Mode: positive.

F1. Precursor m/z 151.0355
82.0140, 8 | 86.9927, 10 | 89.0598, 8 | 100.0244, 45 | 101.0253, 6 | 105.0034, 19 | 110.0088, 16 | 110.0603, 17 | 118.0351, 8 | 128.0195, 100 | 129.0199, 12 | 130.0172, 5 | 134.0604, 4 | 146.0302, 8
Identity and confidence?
Likely magnesium adduct ion: MgC5H7N2O2+. Estimated probability 0.79. RT = 1.5 min

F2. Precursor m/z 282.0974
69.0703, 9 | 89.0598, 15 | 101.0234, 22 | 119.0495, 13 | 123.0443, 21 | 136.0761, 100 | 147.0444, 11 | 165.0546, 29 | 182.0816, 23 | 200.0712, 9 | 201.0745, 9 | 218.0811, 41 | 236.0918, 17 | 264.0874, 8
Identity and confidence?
Likely O=C(O)CCC(=O)NC(Cc1ccc(O)cc1)C(=O)O (C13H15NO6, [M+H]+). Likely class: Carboxylic acids and derivatives. Estimated probability 0.72. RT = 1.5 min.
Structure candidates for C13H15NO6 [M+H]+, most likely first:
O=C(O)CCC(=O)NC(Cc1ccc(O)cc1)C(=O)O, p=0.72
something else, p=0.28
Assigned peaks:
69.0703 C5H9+
89.0598 C4H9O2+
101.0234 C4H5O3+ from *C(=O)CCC(=O)O
119.0495 C8H7O+
123.0443 C7H7O2+
136.0761 C8H10NO+ tyrosine immonium
147.0444 C9H7O2+
165.0546 C9H9O3+ from *C(Cc1ccc(O)cc1)C(=O)O
182.0816 C9H12NO3+ from *NC(Cc1ccc(O)cc1)C(=O)O
200.0712 C12H10NO2+
218.0811 C12H12NO3+
236.0918 C12H14NO4+
264.0874 C13H14NO5+

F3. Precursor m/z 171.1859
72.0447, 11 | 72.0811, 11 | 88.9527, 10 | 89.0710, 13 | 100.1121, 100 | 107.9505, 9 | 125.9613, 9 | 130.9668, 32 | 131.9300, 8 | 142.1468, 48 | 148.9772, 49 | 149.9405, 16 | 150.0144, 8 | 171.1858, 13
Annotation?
C10H23N2+; most likely C10H22N2 as [M+H]+. No structure assigned. Estimated probability 0.86. RT = 1.6 min.
Structure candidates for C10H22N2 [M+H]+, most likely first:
N,N,N',N'-tetraethylethene-1,2-diamine, CCN(C=CN(CC)CC)CC, p=0.17
something else, p=0.83
Assigned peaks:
72.0811 C4H10N+
100.1121 C6H14N+
171.1858 precursor

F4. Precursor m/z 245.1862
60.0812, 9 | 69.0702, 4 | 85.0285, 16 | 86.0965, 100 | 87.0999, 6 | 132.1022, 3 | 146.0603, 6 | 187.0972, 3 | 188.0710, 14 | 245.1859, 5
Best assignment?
[M+H]+ of C12H24N2O3; a weak lead is Leucylleucine, CC(C)CC(N)C(=O)NC(CC(C)C)C(=O)O or something close to it. Likely class: Carboxylic acids and derivatives. Estimated probability 0.55. RT = 1.6 min.
Structure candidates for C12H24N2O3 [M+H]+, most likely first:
Leucylleucine, CC(C)CC(N)C(=O)NC(CC(C)C)C(=O)O, p=0.55
H-Leu-Ile-OH, CCC(C)C(NC(=O)C(N)CC(C)C)C(=O)O, p=0.05
H-Ile-Leu-OH, CCC(C)C(N)C(=O)NC(CC(C)C)C(=O)O, p=0.04
Isoleucylisoleucine, CCC(C)C(N)C(=O)NC(C(=O)O)C(C)CC, p=0.03
something else, p=0.33
Assigned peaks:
60.0812 C3H10N+
85.0285 C4H5O2+
86.0965 C5H12N+
245.1859 precursor

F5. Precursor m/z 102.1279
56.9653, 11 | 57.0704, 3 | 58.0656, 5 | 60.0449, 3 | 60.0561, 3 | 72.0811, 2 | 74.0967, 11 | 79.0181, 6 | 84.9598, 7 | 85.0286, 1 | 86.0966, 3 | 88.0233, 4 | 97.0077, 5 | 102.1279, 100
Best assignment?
Tentatively Triethylamine, CCN(CC)CC (C6H15N, [M+H]+). RT = 1.6 min

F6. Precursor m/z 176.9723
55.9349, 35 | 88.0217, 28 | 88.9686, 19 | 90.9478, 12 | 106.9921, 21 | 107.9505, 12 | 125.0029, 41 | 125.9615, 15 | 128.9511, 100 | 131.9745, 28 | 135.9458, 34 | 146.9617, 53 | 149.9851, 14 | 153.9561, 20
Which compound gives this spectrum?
Likely inorganic or metal-containing ion. Estimated probability 0.80. RT = 1.6 min

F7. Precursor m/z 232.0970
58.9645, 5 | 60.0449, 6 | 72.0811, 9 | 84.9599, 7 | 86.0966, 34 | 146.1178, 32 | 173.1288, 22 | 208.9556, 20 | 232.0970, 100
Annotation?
Best ion formula, uncertain: C13H14NO3+. This scan alone may not settle the call. RT = 1.7 min

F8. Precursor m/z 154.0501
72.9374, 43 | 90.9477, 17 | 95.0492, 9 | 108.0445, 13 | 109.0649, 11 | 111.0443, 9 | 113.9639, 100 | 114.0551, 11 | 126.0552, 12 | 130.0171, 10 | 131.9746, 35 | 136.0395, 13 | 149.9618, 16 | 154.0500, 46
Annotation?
C7H8NO3+; most likely C7H7NO3 as [M+H]+. No structure assigned. Much of the strong signal is not assigned to this ion. RT = 1.7 min

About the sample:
Sample origin: Homo sapiens
MS platform: Q Exactive
Preparation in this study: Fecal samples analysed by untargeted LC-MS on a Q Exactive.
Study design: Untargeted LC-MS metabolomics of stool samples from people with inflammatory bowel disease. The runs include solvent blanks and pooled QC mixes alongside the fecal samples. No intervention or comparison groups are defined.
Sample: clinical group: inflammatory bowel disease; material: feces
Project: IBD Stool Samples Metabolomics
Repository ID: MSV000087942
